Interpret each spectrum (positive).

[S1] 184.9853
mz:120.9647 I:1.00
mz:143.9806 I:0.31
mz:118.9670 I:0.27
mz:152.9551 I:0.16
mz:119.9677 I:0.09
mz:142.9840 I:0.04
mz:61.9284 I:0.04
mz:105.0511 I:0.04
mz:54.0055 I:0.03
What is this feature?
Likely inorganic or metal-containing ion. Confidence 0.80. Observed at 11.6 min.

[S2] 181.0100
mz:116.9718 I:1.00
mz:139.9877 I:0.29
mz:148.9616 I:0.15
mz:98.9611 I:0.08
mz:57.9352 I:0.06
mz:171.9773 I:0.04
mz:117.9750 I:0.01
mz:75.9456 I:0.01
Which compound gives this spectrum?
Likely inorganic or metal-containing ion. Confidence 0.80. Observed at 11.6 min.

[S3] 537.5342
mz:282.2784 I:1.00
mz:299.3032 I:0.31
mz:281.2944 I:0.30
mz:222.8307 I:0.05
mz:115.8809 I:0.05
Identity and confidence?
Likely N-[2-(hexadecanoylamino)ethyl]hexadecanamide, CCCCCCCCCCCCCCCC(=O)NCCNC(=O)CCCCCCCCCCCCCCC or a close isomer (C34H68N2O2, [M+H]+). Confidence 0.73. Observed at 11.4 min.
Candidates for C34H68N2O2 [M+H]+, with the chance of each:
N-[2-(hexadecanoylamino)ethyl]hexadecanamide, CCCCCCCCCCCCCCCC(=O)NCCNC(=O)CCCCCCCCCCCCCCC, p=73%
2-hexyl-N-[2-(2-hexyldecanoylamino)ethyl]decanamide, CCCCCCCCC(CCCCCC)C(=O)NCCNC(=O)C(CCCCCC)CCCCCCCC, p=4%
other, p=23%
Peaks:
281.2944 C18H37N2+
282.2784 C18H36NO+

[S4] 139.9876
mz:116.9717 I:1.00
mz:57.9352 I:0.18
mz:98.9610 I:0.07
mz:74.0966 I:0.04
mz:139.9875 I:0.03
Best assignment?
Likely inorganic or metal-containing ion. Confidence 0.80. Observed at 11.4 min.

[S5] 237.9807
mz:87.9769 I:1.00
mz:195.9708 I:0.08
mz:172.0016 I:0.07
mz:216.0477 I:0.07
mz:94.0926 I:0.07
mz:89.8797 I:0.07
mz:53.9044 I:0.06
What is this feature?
Likely inorganic or metal-containing ion. Confidence 0.65. Observed at 11.1 min.

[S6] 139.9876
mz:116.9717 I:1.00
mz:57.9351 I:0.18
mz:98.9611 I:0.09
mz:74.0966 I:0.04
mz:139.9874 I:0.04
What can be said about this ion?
Likely inorganic or metal-containing ion. Confidence 0.80. Observed at 11.2 min.

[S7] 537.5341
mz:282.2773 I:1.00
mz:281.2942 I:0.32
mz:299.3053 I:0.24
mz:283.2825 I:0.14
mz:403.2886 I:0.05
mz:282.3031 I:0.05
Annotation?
Composition C34H69N2O2+; not identified further. A better scan would help confirm this. Observed at 11.7 min.

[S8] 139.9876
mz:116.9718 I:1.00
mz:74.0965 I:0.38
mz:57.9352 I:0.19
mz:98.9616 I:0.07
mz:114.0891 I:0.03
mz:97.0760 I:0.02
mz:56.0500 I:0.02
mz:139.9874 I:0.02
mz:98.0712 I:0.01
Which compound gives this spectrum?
Likely inorganic or metal-containing ion. A better scan would help confirm this. Confidence 0.78. Observed at 11.7 min.

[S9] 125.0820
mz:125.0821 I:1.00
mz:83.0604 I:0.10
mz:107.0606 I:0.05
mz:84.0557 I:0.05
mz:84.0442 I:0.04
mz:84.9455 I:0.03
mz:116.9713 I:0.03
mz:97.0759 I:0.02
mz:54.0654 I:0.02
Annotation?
Ion formula probably C5H9N4+. Observed at 11.4 min.

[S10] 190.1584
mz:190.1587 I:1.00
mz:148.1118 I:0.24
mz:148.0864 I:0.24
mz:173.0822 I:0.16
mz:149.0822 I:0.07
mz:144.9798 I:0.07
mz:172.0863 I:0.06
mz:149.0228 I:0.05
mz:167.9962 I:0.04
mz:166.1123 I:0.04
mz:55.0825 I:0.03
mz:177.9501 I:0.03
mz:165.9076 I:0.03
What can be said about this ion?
Composition C13H20N+; not identified further. A better scan would help confirm this. Observed at 11.9 min.

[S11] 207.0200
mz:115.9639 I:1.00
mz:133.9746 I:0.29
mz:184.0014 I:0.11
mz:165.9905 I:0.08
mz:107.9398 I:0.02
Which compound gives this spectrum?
Likely inorganic or metal-containing ion. A better scan would help confirm this. Confidence 0.78. Observed at 11.1 min.

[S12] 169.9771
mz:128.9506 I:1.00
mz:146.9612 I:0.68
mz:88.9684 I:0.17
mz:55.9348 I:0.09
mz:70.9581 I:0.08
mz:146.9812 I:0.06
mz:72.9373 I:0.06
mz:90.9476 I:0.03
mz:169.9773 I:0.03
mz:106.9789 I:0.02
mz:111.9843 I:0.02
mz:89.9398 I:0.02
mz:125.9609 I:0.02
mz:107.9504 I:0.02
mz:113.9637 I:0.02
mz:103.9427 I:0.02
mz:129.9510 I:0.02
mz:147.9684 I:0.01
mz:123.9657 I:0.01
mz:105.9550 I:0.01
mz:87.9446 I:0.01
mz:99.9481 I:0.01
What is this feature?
Likely inorganic or metal-containing ion. Confidence 0.80. Observed at 12.1 min.

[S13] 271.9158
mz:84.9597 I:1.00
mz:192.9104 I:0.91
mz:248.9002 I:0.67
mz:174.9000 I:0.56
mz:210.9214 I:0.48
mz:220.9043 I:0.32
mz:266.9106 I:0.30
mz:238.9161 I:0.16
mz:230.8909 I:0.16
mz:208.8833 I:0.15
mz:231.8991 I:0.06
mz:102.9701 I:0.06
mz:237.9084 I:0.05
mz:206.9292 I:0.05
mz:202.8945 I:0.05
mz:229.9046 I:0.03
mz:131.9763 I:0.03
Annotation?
Likely inorganic or metal-containing ion. Confidence 0.80. Observed at 12.1 min.

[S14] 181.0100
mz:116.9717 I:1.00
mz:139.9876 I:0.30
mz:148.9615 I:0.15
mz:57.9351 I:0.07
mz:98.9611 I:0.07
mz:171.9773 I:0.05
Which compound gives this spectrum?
Likely inorganic or metal-containing ion. Confidence 0.80. Observed at 11.1 min.

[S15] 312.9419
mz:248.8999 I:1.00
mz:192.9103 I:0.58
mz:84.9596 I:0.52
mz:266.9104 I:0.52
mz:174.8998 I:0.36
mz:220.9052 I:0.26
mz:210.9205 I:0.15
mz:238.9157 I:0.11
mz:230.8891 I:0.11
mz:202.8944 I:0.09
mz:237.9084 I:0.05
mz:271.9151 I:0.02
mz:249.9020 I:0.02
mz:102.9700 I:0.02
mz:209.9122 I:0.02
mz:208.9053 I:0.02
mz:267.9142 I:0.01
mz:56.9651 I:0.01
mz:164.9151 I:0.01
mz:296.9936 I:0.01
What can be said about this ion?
Likely inorganic or metal-containing ion. Confidence 0.80. Observed at 12.0 min.

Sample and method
Organism or sample type: Rattus norvegicus
Acquired on: Q Exactive
Study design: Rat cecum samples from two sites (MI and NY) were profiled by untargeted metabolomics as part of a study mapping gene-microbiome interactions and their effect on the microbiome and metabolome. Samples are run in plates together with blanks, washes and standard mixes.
Sample: extract: 50% MeOH; setting: site MI; material: cecum; method: C18 reverse phase, positive mode, Q Exactive
Dataset: CMI - SEED - Cecum Metabolomics
